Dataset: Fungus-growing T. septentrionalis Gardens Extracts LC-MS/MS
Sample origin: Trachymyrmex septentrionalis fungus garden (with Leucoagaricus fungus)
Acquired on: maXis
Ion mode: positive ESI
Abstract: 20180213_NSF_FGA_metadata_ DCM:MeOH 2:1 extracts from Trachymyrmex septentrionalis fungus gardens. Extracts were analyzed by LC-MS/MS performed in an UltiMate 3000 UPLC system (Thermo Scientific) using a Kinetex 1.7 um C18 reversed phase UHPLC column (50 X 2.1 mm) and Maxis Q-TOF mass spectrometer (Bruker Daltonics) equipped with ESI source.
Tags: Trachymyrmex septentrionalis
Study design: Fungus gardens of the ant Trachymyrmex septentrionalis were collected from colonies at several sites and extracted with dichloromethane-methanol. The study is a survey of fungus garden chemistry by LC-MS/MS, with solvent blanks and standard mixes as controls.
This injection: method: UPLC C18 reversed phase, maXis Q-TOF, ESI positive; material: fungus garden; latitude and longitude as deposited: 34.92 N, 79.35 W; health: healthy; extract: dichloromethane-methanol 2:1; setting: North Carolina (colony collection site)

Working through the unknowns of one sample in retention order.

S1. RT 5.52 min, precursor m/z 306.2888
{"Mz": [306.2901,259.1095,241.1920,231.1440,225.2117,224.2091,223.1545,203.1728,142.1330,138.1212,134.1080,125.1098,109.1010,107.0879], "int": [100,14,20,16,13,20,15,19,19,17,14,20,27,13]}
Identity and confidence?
Tentative composition C19H36N3+. This scan alone may not settle the call. Much of the strong signal is not assigned to this ion.

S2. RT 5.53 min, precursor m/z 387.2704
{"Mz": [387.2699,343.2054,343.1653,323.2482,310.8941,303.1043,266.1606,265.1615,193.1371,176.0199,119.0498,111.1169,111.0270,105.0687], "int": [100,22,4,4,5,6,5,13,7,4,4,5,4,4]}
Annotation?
Small ions: 111.1169 C8H15+.

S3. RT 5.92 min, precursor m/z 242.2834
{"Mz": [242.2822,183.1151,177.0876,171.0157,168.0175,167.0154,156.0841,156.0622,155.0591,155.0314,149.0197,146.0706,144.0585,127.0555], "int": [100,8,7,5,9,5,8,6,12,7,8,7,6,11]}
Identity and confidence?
Tentative composition C16H36N+.

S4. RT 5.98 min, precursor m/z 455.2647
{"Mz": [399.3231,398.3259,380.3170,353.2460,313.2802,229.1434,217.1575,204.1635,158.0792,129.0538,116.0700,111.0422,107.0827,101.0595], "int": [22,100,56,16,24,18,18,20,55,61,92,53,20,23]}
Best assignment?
Small ions: 116.0700 C5H10NO2+.

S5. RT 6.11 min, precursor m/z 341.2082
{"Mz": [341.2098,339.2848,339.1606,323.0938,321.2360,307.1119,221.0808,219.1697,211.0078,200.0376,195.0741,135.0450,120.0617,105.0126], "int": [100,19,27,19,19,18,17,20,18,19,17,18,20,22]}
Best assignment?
Composition C20H30NaO3+; not identified further. This ion alone may not settle the call. Much of the strong signal is not assigned to this ion.

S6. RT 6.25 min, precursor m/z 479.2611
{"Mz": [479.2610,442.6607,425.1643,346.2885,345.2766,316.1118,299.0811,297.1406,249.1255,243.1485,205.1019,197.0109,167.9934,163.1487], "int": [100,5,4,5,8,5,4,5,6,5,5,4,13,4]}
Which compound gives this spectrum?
Tentative composition C24H40NaO8+. This ion alone may not settle the call.

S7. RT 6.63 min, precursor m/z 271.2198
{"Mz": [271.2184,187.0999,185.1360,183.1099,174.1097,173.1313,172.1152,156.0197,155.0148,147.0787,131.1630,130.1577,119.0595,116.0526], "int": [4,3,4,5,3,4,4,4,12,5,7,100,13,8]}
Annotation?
Ion C15H31N2S+, likely [M+H]+ of C15H30N2S; structure open.

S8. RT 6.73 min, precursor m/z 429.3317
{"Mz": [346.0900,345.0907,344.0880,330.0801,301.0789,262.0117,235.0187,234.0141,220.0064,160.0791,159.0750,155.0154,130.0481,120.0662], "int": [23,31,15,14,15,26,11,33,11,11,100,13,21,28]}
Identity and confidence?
Tentative composition C23H45N2O5+. Much of the strong signal is not assigned to this ion.

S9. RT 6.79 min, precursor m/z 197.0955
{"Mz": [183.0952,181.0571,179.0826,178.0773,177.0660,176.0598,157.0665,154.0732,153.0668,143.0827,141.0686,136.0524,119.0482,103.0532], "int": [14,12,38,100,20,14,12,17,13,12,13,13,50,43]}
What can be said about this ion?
Ion C14H13O+, likely [M+H]+ of C14H12O; structure open.
Candidates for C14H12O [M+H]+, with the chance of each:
0.29 stilben-4-ol, Oc1ccc(C=Cc2ccccc2)cc1
0.05 8-phenyloct-5-en-3,7-diyn-1-ol, OCCC#CC=CC#Cc1ccccc1
0.66 other

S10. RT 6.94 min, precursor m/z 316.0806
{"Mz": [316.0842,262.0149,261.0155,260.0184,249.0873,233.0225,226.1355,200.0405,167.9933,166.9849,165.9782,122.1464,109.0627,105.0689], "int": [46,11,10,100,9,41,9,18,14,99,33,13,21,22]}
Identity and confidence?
Neutral losses: C4H8 to 260.0184.

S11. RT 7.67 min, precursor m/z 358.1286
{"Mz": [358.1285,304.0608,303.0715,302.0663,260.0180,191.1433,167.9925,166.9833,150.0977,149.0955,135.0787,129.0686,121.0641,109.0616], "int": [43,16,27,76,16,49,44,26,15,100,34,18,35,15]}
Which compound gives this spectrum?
Fragments: 302.0663 C16H16NOS2+, 191.1433 C13H19O+, 167.9925 C7H6NS2+, 149.0955 C10H13O+. Tentative composition C20H24NOS2+.
Candidates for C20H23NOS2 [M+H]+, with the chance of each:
0.20 CC(C)c1cc(Cn2c(=S)sc3ccccc32)cc(C(C)C)c1O
0.17 CC(C)c1cc(Cn2c(=S)sc3ccccc32)c(O)c(C(C)C)c1
0.63 other

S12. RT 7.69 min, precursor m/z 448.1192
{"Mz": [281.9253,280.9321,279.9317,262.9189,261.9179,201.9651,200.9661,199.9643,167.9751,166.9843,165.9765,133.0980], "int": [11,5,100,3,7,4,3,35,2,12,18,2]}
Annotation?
Candidate ion formulas, none certain: C12H28NNaO13P+, score 0.09.

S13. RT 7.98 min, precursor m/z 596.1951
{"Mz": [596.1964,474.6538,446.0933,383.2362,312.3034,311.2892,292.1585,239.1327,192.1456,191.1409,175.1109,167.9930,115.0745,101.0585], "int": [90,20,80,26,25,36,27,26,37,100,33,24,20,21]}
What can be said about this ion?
Unassigned.

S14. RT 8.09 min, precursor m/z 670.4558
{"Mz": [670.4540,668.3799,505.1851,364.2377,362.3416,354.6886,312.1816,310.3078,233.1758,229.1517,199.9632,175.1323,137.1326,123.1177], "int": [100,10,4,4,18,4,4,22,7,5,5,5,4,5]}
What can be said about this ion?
Small ions: 137.1326 C10H17+, 123.1177 C9H15+.

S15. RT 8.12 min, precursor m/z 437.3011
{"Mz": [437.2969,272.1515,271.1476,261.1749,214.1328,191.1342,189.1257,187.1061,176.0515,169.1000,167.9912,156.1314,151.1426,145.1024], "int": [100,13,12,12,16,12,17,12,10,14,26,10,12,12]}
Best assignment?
Small ions: 145.1024 C11H13+.
